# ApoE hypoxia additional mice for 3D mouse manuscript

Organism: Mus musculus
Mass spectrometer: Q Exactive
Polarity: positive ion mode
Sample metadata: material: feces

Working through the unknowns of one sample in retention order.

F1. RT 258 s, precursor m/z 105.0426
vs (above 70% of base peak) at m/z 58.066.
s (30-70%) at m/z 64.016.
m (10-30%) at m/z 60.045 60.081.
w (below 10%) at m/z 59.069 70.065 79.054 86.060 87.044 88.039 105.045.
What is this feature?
Composition C4H6N2Na+; not identified further. This ion alone may not settle the call.

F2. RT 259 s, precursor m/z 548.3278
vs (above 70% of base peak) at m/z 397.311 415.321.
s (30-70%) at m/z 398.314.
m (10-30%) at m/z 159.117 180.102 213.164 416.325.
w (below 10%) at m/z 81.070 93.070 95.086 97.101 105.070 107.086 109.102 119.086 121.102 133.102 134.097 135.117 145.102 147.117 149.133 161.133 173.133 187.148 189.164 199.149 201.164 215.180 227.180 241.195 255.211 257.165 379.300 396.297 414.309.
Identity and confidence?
Composition C27H50NO8S+; not identified further.

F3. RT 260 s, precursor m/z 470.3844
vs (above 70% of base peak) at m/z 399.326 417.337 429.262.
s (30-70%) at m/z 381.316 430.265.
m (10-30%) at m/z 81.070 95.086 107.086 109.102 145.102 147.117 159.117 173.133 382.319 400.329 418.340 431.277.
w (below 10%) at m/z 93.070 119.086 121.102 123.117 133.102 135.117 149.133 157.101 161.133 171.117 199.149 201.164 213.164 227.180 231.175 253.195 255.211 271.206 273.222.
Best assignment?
Ion C27H52NO5+, likely [M+NH4]+ of C27H48O5; structure open. Class: Steroids and steroid derivatives. Estimated probability 0.99.
Peak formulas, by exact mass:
- m/z 81.070 C6H9+
- m/z 93.070 C7H9+
- m/z 95.086 C7H11+
- m/z 107.086 C8H11+
- m/z 109.102 C8H13+
- m/z 119.086 C9H11+
- m/z 121.102 C9H13+
- m/z 123.117 C9H15+
- m/z 133.102 C10H13+
- m/z 135.117 C10H15+
- m/z 145.102 C11H13+
- m/z 147.117 C11H15+
- m/z 149.133 C11H17+
- m/z 157.101 C12H13+
- m/z 159.117 C12H15+
- m/z 161.133 C12H17+
- m/z 171.117 C13H15+
- m/z 173.133 C13H17+
- m/z 199.149 C15H19+
- m/z 201.164 C15H21+
- m/z 213.164 C16H21+
- m/z 227.180 C17H23+
- m/z 231.175 C16H23O+
- m/z 253.195 C19H25+
- m/z 255.211 C19H27+
- m/z 381.316 C27H41O+ (H11NO4 lost)
- m/z 399.326 C27H43O2+ (H9NO3 lost)
- m/z 417.337 C27H45O3+ (2 H2O + NH3 lost)
Candidates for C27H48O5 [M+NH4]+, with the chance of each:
- 5beta-Bufol, CC(CCCC(C)(O)CO)C1CCC2C3C(O)CC4CC(O)CCC4(C)C3CC(O)C12C 0.07
- 5b-Cholestane-3a,7a,12a,23R,25-pentol, CC(CC(O)CC(C)(C)O)C1CCC2C3C(O)CC4CC(O)CCC4(C)C3CC(O)C12C 0.05
- Latimerol, CC(CCCC(CO)CO)C1CCC2C3C(O)CC4CC(O)CCC4(C)C3CC(O)C12C 0.04
- 5b-Cholestane-3a,7a,12a,24,25-pentol, CC(CCC(O)C(C)(C)O)C1CCC2C3C(O)CC4CC(O)CCC4(C)C3CC(O)C12C 0.03
- something else 0.81

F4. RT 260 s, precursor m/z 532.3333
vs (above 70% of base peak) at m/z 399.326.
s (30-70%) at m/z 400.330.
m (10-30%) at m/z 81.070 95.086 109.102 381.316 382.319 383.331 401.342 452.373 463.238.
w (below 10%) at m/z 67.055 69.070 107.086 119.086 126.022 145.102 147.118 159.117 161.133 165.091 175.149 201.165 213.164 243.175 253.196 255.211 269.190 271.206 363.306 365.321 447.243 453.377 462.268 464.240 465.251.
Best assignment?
Fragments with one fitting formula: 161.133 C12H17+, 159.117 C12H15+, 147.118 C11H15+, 145.102 C11H13+, 119.086 C9H11+, 109.102 C8H13+, 107.086 C8H11+, 95.086 C7H11+, 81.070 C6H9+, 69.070 C5H9+.

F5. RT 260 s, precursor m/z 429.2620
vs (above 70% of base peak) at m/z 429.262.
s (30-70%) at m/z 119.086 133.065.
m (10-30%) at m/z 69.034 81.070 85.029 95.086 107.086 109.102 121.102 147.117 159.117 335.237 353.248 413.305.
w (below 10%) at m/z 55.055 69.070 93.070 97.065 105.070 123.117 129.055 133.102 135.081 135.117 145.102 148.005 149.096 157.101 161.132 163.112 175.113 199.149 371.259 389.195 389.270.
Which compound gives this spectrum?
Ion C24H38NaO5+, likely [M+Na]+ of C24H38O5; structure open. Estimated probability 0.88.
Peak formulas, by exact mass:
- m/z 55.055 C4H7+
- m/z 69.034 C4H5O+
- m/z 69.070 C5H9+
- m/z 81.070 C6H9+
- m/z 85.029 C4H5O2+
- m/z 93.070 C7H9+
- m/z 95.086 C7H11+
- m/z 97.065 C6H9O+
- m/z 105.070 C8H9+
- m/z 107.086 C8H11+
- m/z 109.102 C8H13+
- m/z 119.086 C9H11+
- m/z 121.102 C9H13+
- m/z 123.117 C9H15+
- m/z 129.055 C6H9O3+
- m/z 133.065 C9H9O+
- m/z 133.102 C10H13+
- m/z 135.081 C9H11O+
- m/z 135.117 C10H15+
- m/z 145.102 C11H13+
- m/z 147.117 C11H15+
- m/z 149.096 C10H13O+
- m/z 157.101 C12H13+
- m/z 159.117 C12H15+
- m/z 161.132 C12H17+
- m/z 163.112 C11H15O+
- m/z 175.113 C12H15O+
- m/z 199.149 C15H19+
- m/z 335.237 C24H31O+ (H7NaO4 lost)
- m/z 353.248 C24H33O2+ (H5NaO3 lost)
- m/z 371.259 C24H35O3+ (H3NaO2 lost)
- m/z 389.270 C24H37O4+ (HNaO lost)
- m/z 429.262 C24H38NaO5+ precursor

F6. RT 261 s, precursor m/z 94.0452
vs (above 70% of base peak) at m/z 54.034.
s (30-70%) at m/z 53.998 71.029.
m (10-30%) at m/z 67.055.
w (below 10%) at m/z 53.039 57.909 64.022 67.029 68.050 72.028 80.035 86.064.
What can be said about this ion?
Unknown.

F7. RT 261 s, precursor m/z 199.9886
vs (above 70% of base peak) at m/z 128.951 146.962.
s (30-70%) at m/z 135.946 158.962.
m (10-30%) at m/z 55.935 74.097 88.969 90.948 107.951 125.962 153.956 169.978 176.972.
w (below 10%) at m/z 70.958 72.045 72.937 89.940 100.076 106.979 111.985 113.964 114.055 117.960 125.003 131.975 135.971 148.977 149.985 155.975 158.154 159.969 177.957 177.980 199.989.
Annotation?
Reads as inorganic or metal-containing ion. Estimated probability 0.80.

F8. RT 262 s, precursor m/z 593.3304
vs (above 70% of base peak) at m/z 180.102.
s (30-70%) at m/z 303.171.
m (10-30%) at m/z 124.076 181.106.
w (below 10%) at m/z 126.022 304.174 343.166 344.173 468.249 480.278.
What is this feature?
Tentatively Urobilinogen, CCC1=C(C)C(Cc2[nH]c(Cc3[nH]c(CC4NC(=O)C(C)=C4CC)c(C)c3CCC(=O)O)c(CCC(=O)O)c2C)NC1=O (C33H44N4O6, [M+H]+). Estimated probability 0.65.
Peak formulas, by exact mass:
- m/z 124.076 C7H10NO+
- m/z 180.102 C10H14NO2+
- m/z 303.171 C17H23N2O3+
Candidates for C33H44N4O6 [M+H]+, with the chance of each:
- Urobilinogen, CCC1=C(C)C(Cc2[nH]c(Cc3[nH]c(CC4NC(=O)C(C)=C4CC)c(C)c3CCC(=O)O)c(CCC(=O)O)c2C)NC1=O 0.65
- CCC1=C(C)C(Cc2[nH]c(Cc3[nH]c(CC4NC(=O)C(CC)=C4C)c(C)c3CCC(=O)O)c(CCC(=O)O)c2C)NC1=O 0.06
- something else 0.29
